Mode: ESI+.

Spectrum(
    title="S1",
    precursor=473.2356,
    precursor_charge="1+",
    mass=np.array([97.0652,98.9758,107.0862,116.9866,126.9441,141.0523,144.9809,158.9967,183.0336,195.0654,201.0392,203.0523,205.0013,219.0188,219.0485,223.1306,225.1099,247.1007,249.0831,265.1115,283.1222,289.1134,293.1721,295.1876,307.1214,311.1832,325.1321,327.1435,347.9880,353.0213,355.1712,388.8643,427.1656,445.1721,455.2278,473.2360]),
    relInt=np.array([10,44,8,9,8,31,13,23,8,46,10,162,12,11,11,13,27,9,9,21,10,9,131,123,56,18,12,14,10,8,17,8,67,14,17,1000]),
    label=["C6H9O+","","C8H11+","","","C5H10NaO3+","","","","C10H11O4+","C8H9O6+","C6H12NaO6+","","","C6H12NaO7+","C11H20NaO3+","C10H18NaO4+","","","","","C9H21O10+ loss of C12H17Na","C15H26NaO4+ loss of C6H12O6","C15H28NaO4+ loss of C6H10O6","","C15H28NaO5+ loss of C6H10O5","","","","","","","","","","precursor"]
)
C21H38NaO10+; most likely C21H38O10 as [M+Na]+. No structure assigned. Class: Prenol lipids. (p = 0.71). tR 3.0 min.

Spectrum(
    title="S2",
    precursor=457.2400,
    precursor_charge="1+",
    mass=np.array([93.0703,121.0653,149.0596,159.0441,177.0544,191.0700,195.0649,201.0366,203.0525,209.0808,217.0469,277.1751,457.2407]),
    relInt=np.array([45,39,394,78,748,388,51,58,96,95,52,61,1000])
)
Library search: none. Formula candidates: C21H38NaO9+ (score 0.17, explains 90%). Fragments with one fitting formula: 121.0653 C8H9O+, 93.0703 C7H9+. tR 3.0 min.

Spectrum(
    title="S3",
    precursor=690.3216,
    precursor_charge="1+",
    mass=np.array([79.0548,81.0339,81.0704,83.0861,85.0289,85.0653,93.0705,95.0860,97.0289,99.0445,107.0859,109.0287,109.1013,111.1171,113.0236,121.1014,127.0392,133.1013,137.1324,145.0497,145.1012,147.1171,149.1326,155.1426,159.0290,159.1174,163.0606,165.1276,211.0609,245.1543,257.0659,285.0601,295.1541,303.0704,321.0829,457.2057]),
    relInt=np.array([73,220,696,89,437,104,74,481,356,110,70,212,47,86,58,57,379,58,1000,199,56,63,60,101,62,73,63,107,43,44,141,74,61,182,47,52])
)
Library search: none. No confident formula. Fragments with one fitting formula: 165.1276 C11H17O+, 163.0606 C6H11O5+, 159.1174 C12H15+, 159.0290 C6H7O5+, 149.1326 C11H17+, 147.1171 C11H15+, 145.1012 C11H13+, 145.0497 C6H9O4+, 137.1324 C10H17+, 133.1013 C10H13+, 127.0392 C6H7O3+, 121.1014 C9H13+, 113.0236 C5H5O3+, 111.1171 C8H15+, 109.0287 C6H5O2+, 107.0859 C8H11+, 99.0445 C5H7O2+, 97.0289 C5H5O2+, 95.0860 C7H11+, 85.0653 C5H9O+, 85.0289 C4H5O2+, 83.0861 C6H11+, 81.0704 C6H9+, 81.0339 C5H5O+. tR 3.1 min.

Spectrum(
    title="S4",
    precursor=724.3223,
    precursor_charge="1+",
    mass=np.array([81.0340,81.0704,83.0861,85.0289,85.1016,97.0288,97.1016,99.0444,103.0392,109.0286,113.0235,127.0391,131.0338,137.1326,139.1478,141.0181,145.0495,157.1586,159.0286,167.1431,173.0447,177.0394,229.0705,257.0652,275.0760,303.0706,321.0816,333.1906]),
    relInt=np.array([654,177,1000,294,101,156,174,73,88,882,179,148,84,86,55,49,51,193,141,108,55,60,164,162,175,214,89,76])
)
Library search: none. Formula candidates: C28H54NO20+ (score 0.66, explains 100%). Under C28H54NO20+: fragment formulas: 333.1906 C16H29O7+, 321.0816 C12H17O10+, 303.0706 C12H15O9+, 275.0760 C11H15O8+, 257.0652 C11H13O7+, 229.0705 C10H13O6+, 177.0394 C6H9O6+, 173.0447 C7H9O5+, 167.1431 C11H19O+, 159.0286 C6H7O5+, 157.1586 C10H21O+, 145.0495 C6H9O4+, 141.0181 C6H5O4+, 139.1478 C10H19+, 137.1326 C10H17+, 131.0338 C5H7O4+, 127.0391 C6H7O3+, 113.0235 C5H5O3+, 109.0286 C6H5O2+, 103.0392 C4H7O3+, 99.0444 C5H7O2+, 97.1016 C7H13+, 97.0288 C5H5O2+, 85.1016 C6H13+, 85.0289 C4H5O2+, 83.0861 C6H11+, 81.0704 C6H9+, 81.0340 C5H5O+. tR 3.1 min.

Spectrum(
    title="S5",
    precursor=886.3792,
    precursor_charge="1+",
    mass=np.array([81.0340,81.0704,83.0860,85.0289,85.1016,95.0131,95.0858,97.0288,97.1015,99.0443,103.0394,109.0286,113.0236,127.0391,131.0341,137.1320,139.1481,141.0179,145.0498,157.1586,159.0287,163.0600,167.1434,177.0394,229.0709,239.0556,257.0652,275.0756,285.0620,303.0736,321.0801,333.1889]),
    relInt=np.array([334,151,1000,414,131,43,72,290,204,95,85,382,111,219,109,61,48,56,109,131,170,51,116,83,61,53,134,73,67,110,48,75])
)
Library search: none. No confident formula. Fragments with one fitting formula: 167.1434 C11H19O+, 163.0600 C6H11O5+, 159.0287 C6H7O5+, 157.1586 C10H21O+, 145.0498 C6H9O4+, 131.0341 C5H7O4+, 127.0391 C6H7O3+, 113.0236 C5H5O3+, 109.0286 C6H5O2+, 103.0394 C4H7O3+, 99.0443 C5H7O2+, 97.1015 C7H13+, 97.0288 C5H5O2+, 95.0858 C7H11+, 85.1016 C6H13+, 85.0289 C4H5O2+, 83.0860 C6H11+, 81.0704 C6H9+, 81.0340 C5H5O+. tR 3.1 min.

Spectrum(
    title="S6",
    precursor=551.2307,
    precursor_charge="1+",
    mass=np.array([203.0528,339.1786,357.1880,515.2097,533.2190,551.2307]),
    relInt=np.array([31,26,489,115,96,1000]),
    label=["C6H12NaO6+","C16H28NaO6+","C16H30NaO7+ loss of C6H10O7","","","precursor"]
)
C22H40NaO14+; most likely C22H40O14 as [M+Na]+. No structure assigned. (p = 0.73). tR 3.1 min.

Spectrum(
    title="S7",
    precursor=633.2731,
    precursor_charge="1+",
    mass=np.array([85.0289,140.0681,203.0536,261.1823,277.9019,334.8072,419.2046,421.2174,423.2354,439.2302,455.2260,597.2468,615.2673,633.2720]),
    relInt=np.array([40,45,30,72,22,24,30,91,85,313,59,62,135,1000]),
    label=["C4H5O2+","","C6H12NaO6+","C15H26NaO2+","","","C21H32NaO7+","","C21H36NaO7+","C21H36NaO8+ loss of C6H10O7","C21H36NaO9+ loss of C6H10O6","","","precursor"]
)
Best ion formula, uncertain: C27H46NaO15+. This scan alone may not settle the call. (p = 0.64). tR 3.1 min.

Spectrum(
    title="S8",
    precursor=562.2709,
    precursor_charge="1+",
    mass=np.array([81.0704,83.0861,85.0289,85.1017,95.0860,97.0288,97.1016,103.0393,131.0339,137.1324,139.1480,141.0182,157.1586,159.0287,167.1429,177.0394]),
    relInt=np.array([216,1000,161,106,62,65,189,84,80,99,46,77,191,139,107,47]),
    label=["C6H9+","C6H11+","C4H5O2+","C6H13+","C7H11+","C5H5O2+","C7H13+","C4H7O3+","C5H7O4+","C10H17+","C10H19+","C6H5O4+","C10H21O+","C6H7O5+","C11H19O+","C6H9O6+"]
)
C22H44NO15+; most likely C22H40O15 as [M+NH4]+. No structure assigned. (p = 0.82). tR 3.1 min.

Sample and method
Sample origin: Stachytarpheta cayennensis
MS platform: Q Exactive
Preparation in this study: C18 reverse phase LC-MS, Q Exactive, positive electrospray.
Latitude and longitude as deposited: 21.59 N, 157.96 W
Extract: methanol-water (4:1)
Material: plant
Method: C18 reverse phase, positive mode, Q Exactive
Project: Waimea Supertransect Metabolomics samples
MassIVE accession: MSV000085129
